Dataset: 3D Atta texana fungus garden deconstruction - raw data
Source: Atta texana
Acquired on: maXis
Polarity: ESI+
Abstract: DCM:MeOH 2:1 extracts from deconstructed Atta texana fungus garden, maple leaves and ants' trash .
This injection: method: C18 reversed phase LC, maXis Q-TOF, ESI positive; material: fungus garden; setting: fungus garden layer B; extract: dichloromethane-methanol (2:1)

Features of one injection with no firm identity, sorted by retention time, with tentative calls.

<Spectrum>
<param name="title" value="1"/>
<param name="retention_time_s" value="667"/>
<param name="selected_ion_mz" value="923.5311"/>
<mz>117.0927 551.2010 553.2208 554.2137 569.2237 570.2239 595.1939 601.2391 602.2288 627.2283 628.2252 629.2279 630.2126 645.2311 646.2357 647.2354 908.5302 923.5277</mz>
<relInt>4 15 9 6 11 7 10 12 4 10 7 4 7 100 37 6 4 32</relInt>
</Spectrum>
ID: Fragment formulas: 601.2391 C34H34N4NaO5+, 595.1939 C34H28N4NaO5+, 569.2237 C31H34N2NaO7+, 551.2010 C32H32NaO7+. Ion formula probably C55H72N4NaO7+.

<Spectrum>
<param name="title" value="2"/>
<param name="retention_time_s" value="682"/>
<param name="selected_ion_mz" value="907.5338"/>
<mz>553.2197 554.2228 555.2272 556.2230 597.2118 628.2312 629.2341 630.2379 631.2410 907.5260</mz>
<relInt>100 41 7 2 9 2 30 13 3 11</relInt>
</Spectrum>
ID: Fragments: 629.2341 C35H34N4NaO6+, 553.2197 C33H30N4NaO3+. Ion formula probably C55H72N4NaO6+.
Structure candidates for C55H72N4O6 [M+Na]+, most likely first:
Pheophytin-b, C=Cc1c(C)c2cc3nc(c4c5[nH]c(cc6nc(cc1[nH]2)C(C=O)=C6CC)c(C)c5C(=O)C4C(=O)OC)C(CCC(=O)OCC=C(C)CCCC(C)CCCC(C)CCCC(C)C)C3C, p=13%
not listed, p=87%

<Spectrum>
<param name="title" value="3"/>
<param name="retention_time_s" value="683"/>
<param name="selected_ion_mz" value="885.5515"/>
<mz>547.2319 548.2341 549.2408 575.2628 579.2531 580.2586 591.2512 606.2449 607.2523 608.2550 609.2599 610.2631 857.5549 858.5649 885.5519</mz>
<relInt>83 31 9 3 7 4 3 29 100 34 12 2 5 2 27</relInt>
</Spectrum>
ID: Peaks explained: 607.2523 C35H35N4O6+, 547.2319 C33H31N4O4+. Likely formula C55H72N4O6 ([M+H]+, ion C55H73N4O6+). Class: Tetrapyrroles and derivatives.
Structure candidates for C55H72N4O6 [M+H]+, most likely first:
C=CC1=C(C)C2=NC1=CC1=NC(=C(CC)C1=CO)C=c1[nH]c3c(c1C)C(=O)C(C(=O)OC)C=3C1=NC(=C2)C(C)C1CCC(=O)OCC=C(C)CCCC(C)CCCC(C)CCCC(C)C, p=30%
C=CC1=C(C)C2=NC1=CC1=NC(=CC3=NC4=C(C5=NC(=C2)C(C)C5CCC(=O)OCC=C(C)CCCC(C)CCCC(C)CCCC(C)C)C(O)(C(=O)OC)C(=O)C4=C3C)C(CC)=C1C, p=7%
C=CC1=C2C=C3N=C(C=c4[nH]c5c(c4C)C(=O)C(C(=O)OC)C=5C4=NC(=CC(=N2)C1=CO)C(C)C4CCC(=O)OCC=C(C)CCCC(C)CCCC(C)CCCC(C)C)C(CC)=C3C, p=4%
not listed, p=59%

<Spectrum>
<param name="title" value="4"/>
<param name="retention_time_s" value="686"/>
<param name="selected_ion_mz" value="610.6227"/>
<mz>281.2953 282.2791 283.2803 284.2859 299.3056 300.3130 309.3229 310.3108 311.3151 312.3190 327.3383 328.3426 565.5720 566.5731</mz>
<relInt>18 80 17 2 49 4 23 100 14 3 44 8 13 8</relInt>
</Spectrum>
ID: Candidate ion formulas, none certain: C38H80N3O2+, score 0.41.

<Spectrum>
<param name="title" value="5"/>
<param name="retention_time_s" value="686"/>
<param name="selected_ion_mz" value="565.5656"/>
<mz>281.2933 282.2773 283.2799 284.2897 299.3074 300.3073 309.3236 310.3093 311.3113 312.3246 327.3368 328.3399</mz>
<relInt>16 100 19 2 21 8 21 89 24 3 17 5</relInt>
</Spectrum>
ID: Ion formula C36H73N2O2+; adduct and structure open. A better scan would help confirm this.

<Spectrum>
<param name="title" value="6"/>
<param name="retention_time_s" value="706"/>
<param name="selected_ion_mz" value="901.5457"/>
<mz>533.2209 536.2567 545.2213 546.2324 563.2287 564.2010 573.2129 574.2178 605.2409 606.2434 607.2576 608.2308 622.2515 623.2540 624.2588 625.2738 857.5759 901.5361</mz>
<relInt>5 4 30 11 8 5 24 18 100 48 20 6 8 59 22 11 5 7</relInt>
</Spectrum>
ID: Assigned ions: 607.2576 C35H35N4O6+, 605.2409 C35H33N4O6+, 573.2129 C34H29N4O5+. Likely formula C55H72N4O7 ([M+H]+, ion C55H73N4O7+). Class: Tetrapyrroles and derivatives.
Structure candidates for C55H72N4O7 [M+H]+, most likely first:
C=Cc1c(C)c2cc3nc(c4c5[nH]c(cc6nc(cc1[nH]2)C(C=O)=C6CC)c(C)c5C(=O)C4(O)C(=O)OC)C(CCC(=O)OCC=C(C)CCCC(C)CCCC(C)CCCC(C)C)C3C, p=52%
not listed, p=48%

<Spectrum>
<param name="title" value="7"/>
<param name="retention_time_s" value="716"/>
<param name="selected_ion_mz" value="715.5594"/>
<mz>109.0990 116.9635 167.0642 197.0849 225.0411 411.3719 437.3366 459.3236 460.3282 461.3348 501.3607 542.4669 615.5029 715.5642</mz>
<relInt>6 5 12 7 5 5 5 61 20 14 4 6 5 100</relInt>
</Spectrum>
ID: Main product ions: 459.3236 C30H44NaO2+, 437.3366 C28H46NaO2+. Ion formula probably C46H76NaO4+.

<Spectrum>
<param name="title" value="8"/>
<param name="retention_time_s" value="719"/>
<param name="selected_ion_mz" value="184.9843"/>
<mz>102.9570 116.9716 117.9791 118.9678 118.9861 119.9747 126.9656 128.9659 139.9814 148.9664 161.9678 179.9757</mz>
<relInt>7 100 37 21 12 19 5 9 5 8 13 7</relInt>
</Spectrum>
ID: Likely inorganic or metal-containing ion.

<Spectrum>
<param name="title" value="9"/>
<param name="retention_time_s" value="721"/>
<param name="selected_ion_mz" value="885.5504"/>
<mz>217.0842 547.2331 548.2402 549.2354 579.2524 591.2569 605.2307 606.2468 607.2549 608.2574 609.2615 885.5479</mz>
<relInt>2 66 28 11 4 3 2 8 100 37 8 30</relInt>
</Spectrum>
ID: Fragment formulas: 607.2549 C35H35N4O6+, 548.2402 C35H34NO5+, 547.2331 C33H31N4O4+. Likely formula C55H72N4O6 ([M+H]+, ion C55H73N4O6+). Class: Tetrapyrroles and derivatives.
Structure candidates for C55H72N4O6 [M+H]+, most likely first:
C=CC1=C(C)C2=NC1=CC1=NC(=C(CC)C1=CO)C=c1[nH]c3c(c1C)C(=O)C(C(=O)OC)C=3C1=NC(=C2)C(C)C1CCC(=O)OCC=C(C)CCCC(C)CCCC(C)CCCC(C)C, p=30%
C=CC1=C(C)C2=NC1=CC1=NC(=CC3=NC4=C(C5=NC(=C2)C(C)C5CCC(=O)OCC=C(C)CCCC(C)CCCC(C)CCCC(C)C)C(O)(C(=O)OC)C(=O)C4=C3C)C(CC)=C1C, p=7%
C=CC1=C2C=C3N=C(C=c4[nH]c5c(c4C)C(=O)C(C(=O)OC)C=5C4=NC(=CC(=N2)C1=CO)C(C)C4CCC(=O)OCC=C(C)CCCC(C)CCCC(C)CCCC(C)C)C(CC)=C3C, p=4%
not listed, p=59%

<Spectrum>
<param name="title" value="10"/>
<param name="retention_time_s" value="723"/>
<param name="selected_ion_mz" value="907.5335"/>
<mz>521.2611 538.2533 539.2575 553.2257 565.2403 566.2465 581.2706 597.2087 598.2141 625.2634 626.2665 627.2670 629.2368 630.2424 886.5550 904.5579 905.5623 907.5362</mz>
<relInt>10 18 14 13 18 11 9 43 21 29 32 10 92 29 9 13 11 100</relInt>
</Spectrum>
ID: Assigned ions: 626.2665 C39H36N3O5+, 597.2087 C34H30N4NaO5+. Ion formula probably C55H72N4NaO6+.
Structure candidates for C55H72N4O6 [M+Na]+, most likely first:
C=CC1=C(C)C2=NC1=CC1=NC(=C(CC)C1=CO)C=c1[nH]c3c(c1C)C(=O)C(C(=O)OC)C=3C1=NC(=C2)C(C)C1CCC(=O)OCC=C(C)CCCC(C)CCCC(C)CCCC(C)C, p=12%
CCC1=C(C)C2=NC1=CC1=NC3=C(C4=NC(=CC5=NC(=C2)C(C(C)=O)=C5C)C(C)C4CCC(=O)OCC=C(C)CCCC(C)CCCC(C)CCCC(C)C)C(C(=O)OC)C(=O)C3=C1C (in silico), p=5%
C=CC1=C2C=C3N=C(C=c4[nH]c5c(c4C)C(=O)C(C(=O)OC)C=5C4=NC(=CC(=N2)C1=CO)C(C)C4CCC(=O)OCC=C(C)CCCC(C)CCCC(C)CCCC(C)C)C(CC)=C3C, p=5%
not listed, p=78%

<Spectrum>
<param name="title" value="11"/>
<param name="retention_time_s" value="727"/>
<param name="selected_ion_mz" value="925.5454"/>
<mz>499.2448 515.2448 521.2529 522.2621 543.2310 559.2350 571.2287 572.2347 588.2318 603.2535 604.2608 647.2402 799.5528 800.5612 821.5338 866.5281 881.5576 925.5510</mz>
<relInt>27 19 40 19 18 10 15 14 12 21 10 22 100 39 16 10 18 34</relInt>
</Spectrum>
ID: Fragments: 881.5576 C54H74N4NaO5+, 800.5612 C54H74NO4+, 572.2347 C30H35N3NaO7+. Tentatively C=Cc1c(C)c2cc3nc(c4c5nc(cc6[nH]c(cc1[nH]2)c(C)c6CC)C(C)=C5C(=O)OC4(O)C(=O)OC)C(CCC(=O)OCC=C(C)CCCC(C)CCCC(C)CCCC(C)C)C3C or a related isomer (C55H74N4O7, [M+Na]+).
Structure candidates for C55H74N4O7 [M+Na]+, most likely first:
C=Cc1c(C)c2cc3nc(c4c5nc(cc6[nH]c(cc1[nH]2)c(C)c6CC)C(C)=C5C(=O)OC4(O)C(=O)OC)C(CCC(=O)OCC=C(C)CCCC(C)CCCC(C)CCCC(C)C)C3C, p=69%
not listed, p=31%

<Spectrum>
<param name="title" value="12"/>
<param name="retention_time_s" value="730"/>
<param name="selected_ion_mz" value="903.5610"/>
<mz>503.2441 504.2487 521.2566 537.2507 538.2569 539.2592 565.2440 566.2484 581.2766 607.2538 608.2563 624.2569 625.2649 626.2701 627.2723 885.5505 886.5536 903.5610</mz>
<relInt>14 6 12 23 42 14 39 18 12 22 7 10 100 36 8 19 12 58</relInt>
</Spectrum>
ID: Ion formula probably C55H75N4O7+. The call may need more than this one scan.
Structure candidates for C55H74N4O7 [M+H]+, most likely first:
C=Cc1c(C)c2cc3nc(c4c5nc(cc6[nH]c(cc1[nH]2)c(C)c6CC)C(C)=C5C(=O)OC4(O)C(=O)OC)C(CCC(=O)OCC=C(C)CCCC(C)CCCC(C)CCCC(C)C)C3C, p=11%
not listed, p=89%

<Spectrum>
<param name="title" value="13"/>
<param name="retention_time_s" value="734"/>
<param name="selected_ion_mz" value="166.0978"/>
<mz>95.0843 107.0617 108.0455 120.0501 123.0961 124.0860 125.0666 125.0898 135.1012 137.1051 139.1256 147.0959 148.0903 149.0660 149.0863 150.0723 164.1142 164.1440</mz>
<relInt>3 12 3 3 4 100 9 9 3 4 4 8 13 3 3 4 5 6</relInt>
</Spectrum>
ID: Likely formula C8H11N3O ([M+H]+, ion C8H12N3O+). A better scan would help confirm this.
Structure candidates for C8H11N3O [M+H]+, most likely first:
N-(2,5-dimethylpyrimidin-4-yl)acetamide, CC(=O)Nc1nc(C)ncc1C (in silico), p=7%
CC(=O)Nc1cnc(C)nc1C (in silico), p=3%
CC(=O)Nc1nc(C)cnc1C (in silico), p=3%
not listed, p=87%

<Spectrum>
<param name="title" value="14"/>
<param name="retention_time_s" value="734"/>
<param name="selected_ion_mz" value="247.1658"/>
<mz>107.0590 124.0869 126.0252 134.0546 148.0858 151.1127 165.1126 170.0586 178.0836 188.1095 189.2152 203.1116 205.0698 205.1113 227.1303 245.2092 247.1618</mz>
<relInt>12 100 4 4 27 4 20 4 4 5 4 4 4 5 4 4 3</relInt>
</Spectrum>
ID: Ion formula C12H19N6+; adduct and structure open. A better scan would help confirm this.

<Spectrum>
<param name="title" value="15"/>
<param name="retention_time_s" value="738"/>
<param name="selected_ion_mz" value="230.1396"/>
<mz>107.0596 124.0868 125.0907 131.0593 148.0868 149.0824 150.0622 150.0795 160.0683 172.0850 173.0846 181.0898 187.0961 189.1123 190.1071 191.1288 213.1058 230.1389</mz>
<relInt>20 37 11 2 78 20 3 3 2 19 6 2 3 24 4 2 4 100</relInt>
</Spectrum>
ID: Ion formula C12H16N5+; adduct and structure open. Class: Diazines. A better scan would help confirm this.
